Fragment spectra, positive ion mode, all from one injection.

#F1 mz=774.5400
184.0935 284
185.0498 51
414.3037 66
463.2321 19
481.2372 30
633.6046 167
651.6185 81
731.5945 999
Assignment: Ion formula probably C43H78NNaO7P+. A better scan would help confirm this. Much of the strong signal is not assigned to this ion. Elutes at 1312 s.

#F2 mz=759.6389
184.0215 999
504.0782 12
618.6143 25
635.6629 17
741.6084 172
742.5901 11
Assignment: Composition C43H88N2O6P+; not identified further. A better scan would help confirm this. Much of the strong signal is not assigned to this ion. Elutes at 1338 s.

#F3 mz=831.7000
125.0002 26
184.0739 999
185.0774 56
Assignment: Likely formula C47H95N2O7P ([M+H]+, ion C47H96N2O7P+). Elutes at 1351 s.
Peak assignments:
184.0739 C5H15NO4P+

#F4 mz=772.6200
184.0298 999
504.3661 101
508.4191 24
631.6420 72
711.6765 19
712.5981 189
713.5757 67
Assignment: Ion formula probably C44H87NO7P+. A better scan would help confirm this. Elutes at 1362 s.

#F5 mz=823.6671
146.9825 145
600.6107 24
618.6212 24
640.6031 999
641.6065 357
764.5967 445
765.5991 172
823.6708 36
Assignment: Likely formula C46H93N2O6P ([M+Na]+, ion C46H93N2NaO6P+). Likely class: Sphingolipids. Elutes at 1423 s.
Peak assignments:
823.6708 C46H93N2NaO6P+ (precursor)
764.5967 C43H84NNaO6P+
146.9825 C2H5NaO4P+

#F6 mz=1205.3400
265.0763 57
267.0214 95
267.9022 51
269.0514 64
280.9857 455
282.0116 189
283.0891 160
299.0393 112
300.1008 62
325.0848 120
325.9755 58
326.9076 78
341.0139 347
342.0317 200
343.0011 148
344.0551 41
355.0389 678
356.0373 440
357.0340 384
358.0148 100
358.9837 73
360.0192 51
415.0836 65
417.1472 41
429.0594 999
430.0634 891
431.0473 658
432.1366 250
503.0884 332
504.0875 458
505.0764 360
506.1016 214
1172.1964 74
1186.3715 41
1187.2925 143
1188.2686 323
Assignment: Likely siloxane background ion. A better scan would help confirm this. Elutes at 1550 s.

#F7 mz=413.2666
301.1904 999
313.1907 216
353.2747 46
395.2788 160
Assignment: Ion formula probably C24H38NaO4+. A better scan would help confirm this. Elutes at 1577 s.

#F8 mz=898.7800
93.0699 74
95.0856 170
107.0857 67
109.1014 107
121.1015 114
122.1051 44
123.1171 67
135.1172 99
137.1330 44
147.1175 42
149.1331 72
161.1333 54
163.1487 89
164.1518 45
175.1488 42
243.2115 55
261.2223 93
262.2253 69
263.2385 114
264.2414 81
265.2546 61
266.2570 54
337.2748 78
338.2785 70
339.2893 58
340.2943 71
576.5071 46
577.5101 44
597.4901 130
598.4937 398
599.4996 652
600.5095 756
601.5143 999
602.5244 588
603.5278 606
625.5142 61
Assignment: Composition C57H102NO6+; not identified further. The selected precursor is its M+2 isotope peak. Elutes at 1620 s.

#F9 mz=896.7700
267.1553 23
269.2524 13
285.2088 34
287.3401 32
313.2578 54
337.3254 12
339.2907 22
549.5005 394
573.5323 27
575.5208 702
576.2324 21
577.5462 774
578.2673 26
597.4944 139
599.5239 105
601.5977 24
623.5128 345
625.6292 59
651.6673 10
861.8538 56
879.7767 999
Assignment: Composition C57H102NO6+; not identified further. Elutes at 1638 s.
Peak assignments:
625.6292 C44H81O+
623.5128 C37H69NO6+•
599.5239 C36H71O6+
575.5208 C41H67O+

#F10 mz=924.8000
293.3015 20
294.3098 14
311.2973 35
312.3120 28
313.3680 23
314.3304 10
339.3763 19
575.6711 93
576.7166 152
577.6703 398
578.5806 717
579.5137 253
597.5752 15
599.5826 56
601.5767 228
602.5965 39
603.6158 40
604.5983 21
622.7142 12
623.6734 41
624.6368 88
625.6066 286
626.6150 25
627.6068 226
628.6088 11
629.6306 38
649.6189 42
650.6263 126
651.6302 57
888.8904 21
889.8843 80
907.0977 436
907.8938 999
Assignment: Ion formula probably C59H106NO6+. Elutes at 1644 s.

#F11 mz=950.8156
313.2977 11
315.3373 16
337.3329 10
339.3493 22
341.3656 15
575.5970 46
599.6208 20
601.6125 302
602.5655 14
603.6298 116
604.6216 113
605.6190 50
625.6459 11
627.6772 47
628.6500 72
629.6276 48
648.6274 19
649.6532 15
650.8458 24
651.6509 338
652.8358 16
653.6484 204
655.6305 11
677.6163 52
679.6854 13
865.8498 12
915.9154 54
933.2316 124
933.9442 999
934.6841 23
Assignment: Ion formula probably C61H108NO6+. A better scan would help confirm this. Much of the strong signal is not assigned to this ion. Elutes at 1652 s.

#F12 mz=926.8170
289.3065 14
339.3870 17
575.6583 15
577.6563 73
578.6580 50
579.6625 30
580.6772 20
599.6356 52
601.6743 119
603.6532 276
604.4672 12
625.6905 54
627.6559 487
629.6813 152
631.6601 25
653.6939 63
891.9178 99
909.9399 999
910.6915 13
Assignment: Composition C59H108NO6+; not identified further. A better scan would help confirm this. Elutes at 1672 s.

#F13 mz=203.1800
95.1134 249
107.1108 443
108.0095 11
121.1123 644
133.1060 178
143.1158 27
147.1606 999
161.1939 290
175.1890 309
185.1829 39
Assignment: Ion formula probably C15H23+. A better scan would help confirm this. Much of the strong signal is not assigned to this ion. Elutes at 1717 s.

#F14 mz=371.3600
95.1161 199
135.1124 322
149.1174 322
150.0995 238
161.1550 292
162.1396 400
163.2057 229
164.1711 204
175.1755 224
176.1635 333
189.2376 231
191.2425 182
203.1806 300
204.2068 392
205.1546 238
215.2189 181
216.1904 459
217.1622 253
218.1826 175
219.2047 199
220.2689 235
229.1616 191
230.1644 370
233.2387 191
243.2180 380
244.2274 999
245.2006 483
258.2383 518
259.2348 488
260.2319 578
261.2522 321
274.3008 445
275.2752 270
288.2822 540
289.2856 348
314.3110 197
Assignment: By mass alone: 149.1174 C7H17O3+, 135.1124 C5H15N2O2+. Elutes at 1719 s.

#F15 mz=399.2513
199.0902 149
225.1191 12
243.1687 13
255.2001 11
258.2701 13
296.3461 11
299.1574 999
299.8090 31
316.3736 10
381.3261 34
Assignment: Ion formula probably C18H40O7P+. Much of the strong signal is not assigned to this ion. Elutes at 1743 s.

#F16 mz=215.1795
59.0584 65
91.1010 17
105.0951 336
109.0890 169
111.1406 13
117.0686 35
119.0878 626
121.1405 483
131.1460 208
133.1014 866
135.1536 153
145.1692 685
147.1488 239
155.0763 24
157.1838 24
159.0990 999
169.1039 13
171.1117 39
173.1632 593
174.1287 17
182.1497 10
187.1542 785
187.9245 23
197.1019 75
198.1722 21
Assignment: By mass alone: 133.1014 C10H13+. Elutes at 1763 s.

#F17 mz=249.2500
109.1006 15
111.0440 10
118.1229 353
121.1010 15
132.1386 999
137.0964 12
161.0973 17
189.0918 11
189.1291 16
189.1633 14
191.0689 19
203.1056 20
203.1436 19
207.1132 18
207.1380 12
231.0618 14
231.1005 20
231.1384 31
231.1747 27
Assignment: Not annotated. Elutes at 1837 s.

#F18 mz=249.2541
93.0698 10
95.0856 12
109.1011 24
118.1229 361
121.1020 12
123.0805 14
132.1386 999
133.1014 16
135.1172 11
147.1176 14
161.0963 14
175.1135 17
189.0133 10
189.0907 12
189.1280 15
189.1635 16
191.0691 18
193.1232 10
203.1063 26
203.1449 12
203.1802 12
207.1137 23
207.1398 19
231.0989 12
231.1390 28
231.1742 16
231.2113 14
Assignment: By mass alone: 132.1386 C7H18NO+, 118.1229 C6H16NO+. Elutes at 1875 s.

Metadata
Acquired on: LTQ Velos ETD
Run type: pooled QC
Method: LC-MS/MS lipidomics positive mode
Study: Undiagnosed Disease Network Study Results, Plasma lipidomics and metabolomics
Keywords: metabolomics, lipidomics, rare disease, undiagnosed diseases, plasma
